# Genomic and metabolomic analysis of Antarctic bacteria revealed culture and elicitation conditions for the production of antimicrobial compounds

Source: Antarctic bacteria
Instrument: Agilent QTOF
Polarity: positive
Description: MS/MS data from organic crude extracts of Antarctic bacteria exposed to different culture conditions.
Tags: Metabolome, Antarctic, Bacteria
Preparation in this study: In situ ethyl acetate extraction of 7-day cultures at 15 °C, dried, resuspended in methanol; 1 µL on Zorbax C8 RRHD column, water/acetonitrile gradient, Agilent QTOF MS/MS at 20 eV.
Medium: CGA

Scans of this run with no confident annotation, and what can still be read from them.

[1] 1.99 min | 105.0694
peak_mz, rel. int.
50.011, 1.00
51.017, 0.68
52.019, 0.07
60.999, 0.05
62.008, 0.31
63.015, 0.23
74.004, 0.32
Composition C8H9+; not identified further. Much of the strong signal is not assigned to this ion.

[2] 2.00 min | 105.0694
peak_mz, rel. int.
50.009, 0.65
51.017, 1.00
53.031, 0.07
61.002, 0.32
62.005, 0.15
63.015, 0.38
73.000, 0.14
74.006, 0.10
Composition C8H9+; not identified further. Much of the strong signal is not assigned to this ion.

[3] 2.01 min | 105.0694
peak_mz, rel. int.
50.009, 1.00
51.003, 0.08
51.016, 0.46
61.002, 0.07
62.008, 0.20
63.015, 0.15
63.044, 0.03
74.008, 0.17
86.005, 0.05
Composition C8H9+; not identified further. Much of the strong signal is not assigned to this ion.

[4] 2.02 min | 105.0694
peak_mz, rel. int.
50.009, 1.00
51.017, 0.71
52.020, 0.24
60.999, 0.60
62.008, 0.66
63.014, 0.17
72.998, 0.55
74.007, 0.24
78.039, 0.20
Composition C8H9+; not identified further. Much of the strong signal is not assigned to this ion.

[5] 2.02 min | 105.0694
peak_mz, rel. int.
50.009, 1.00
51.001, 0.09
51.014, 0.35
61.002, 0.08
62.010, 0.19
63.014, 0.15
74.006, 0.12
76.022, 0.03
Composition C8H9+; not identified further. Much of the strong signal is not assigned to this ion.

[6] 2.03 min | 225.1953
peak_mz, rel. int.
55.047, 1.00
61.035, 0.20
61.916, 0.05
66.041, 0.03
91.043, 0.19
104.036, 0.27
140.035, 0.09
Composition C13H25N2O+; not identified further. This scan alone may not settle the call. Much of the strong signal is not assigned to this ion.

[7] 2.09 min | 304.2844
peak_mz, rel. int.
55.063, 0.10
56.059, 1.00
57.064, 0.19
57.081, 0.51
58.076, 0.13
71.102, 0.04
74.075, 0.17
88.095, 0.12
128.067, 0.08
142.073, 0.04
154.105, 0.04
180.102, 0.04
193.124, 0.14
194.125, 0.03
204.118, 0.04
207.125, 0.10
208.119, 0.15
Composition C17H38NO3+; not identified further. This scan alone may not settle the call. Much of the strong signal is not assigned to this ion.

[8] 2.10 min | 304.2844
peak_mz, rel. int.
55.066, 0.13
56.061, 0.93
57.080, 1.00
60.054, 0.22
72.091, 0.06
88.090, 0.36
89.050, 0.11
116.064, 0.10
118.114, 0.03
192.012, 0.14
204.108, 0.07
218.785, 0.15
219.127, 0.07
Composition C17H38NO3+; not identified further. This scan alone may not settle the call. Much of the strong signal is not assigned to this ion.

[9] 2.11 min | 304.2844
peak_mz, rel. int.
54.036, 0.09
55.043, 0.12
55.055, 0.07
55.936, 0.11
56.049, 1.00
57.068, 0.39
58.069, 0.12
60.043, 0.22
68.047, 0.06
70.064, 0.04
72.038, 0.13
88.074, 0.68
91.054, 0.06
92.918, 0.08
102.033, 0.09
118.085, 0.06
C17H38NO3+; most likely C17H37NO3 as [M+H]+. No structure assigned. Confidence 0.73.
Peak assignments: 118.085 C5H12NO2+; 91.054 C7H7+; 88.074 C4H10NO+; 70.064 C4H8N+; 60.043 C2H6NO+; 57.068 C4H9+; 56.049 C3H6N+; 55.055 C4H7+
Chance of each structure for C17H37NO3 [M+H]+: N,N-bis(2-hydroxyethyl)tridecan-1-amine oxide, CCCCCCCCCCCCC[N+]([O-])(CCO)CCO (0.12); CCCCCCCCCCCC[N+]([O-])(CCO)CCCO (in silico) (0.03); other (0.85)

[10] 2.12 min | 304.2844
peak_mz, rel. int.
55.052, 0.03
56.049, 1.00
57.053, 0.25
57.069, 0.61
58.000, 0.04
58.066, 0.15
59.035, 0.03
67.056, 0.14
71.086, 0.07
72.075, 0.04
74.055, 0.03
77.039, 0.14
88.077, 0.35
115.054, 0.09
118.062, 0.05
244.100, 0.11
C17H38NO3+; most likely C17H37NO3 as [M+H]+. No structure assigned. Confidence 0.74.
Peak assignments: 88.077 C4H10NO+; 77.039 C6H5+; 71.086 C5H11+; 58.066 C3H8N+; 57.069 C4H9+; 56.049 C3H6N+
Chance of each structure for C17H37NO3 [M+H]+: N,N-bis(2-hydroxyethyl)tridecan-1-amine oxide, CCCCCCCCCCCCC[N+]([O-])(CCO)CCO (0.12); CCCCCCCCCCCC[N+]([O-])(CCO)CCCO (in silico) (0.03); other (0.85)

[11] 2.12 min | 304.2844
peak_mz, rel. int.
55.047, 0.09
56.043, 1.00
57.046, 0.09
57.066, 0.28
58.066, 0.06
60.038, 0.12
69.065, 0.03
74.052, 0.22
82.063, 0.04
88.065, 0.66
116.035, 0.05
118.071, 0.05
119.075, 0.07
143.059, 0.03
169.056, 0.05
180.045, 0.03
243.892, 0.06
Ion formula probably C17H38NO3+. This ion alone may not settle the call. Much of the strong signal is not assigned to this ion.

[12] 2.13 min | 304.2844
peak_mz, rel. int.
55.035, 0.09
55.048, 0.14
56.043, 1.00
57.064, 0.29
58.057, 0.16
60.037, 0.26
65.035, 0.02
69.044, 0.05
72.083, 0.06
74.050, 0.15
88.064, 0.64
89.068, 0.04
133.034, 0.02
Ion formula probably C17H38NO3+. This ion alone may not settle the call. Much of the strong signal is not assigned to this ion.

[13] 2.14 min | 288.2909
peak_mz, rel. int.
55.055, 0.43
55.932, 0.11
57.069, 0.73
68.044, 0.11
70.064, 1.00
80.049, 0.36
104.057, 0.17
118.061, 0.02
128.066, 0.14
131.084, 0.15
Ion formula probably C17H38NO2+. Confidence 0.71.
Peak assignments: 70.064 C4H8N+; 57.069 C4H9+; 55.055 C4H7+
Chance of each structure for C17H34O2 [M+NH4]+: Isopropyl myristate, CCCCCCCCCCCCCC(=O)OC(C)C (0.14); Ethyl pentadecanoate, CCCCCCCCCCCCCCC(=O)OCC (0.03); other (0.83)

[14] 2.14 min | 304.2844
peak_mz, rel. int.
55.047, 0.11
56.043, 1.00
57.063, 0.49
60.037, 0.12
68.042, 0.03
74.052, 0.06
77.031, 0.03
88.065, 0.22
Ion formula probably C17H38NO3+. This ion alone may not settle the call. Much of the strong signal is not assigned to this ion.

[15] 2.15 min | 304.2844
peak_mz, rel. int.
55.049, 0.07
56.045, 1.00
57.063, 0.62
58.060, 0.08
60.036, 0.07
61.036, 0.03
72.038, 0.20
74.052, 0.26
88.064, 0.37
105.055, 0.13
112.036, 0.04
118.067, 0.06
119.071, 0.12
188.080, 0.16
Ion formula probably C17H38NO3+. This ion alone may not settle the call. Much of the strong signal is not assigned to this ion.

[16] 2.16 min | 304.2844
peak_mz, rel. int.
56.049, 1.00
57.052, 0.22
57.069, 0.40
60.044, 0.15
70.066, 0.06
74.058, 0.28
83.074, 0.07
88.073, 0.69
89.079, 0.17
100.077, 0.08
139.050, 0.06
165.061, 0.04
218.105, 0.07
C17H38NO3+; most likely C17H37NO3 as [M+H]+. No structure assigned. Confidence 0.74.
Peak assignments: 100.077 C5H10NO+; 74.058 C3H8NO+; 70.066 C4H8N+; 60.044 C2H6NO+; 57.069 C4H9+; 56.049 C3H6N+
Chance of each structure for C17H37NO3 [M+H]+: N,N-bis(2-hydroxyethyl)tridecan-1-amine oxide, CCCCCCCCCCCCC[N+]([O-])(CCO)CCO (0.12); CCCCCCCCCCCC[N+]([O-])(CCO)CCCO (in silico) (0.03); other (0.85)
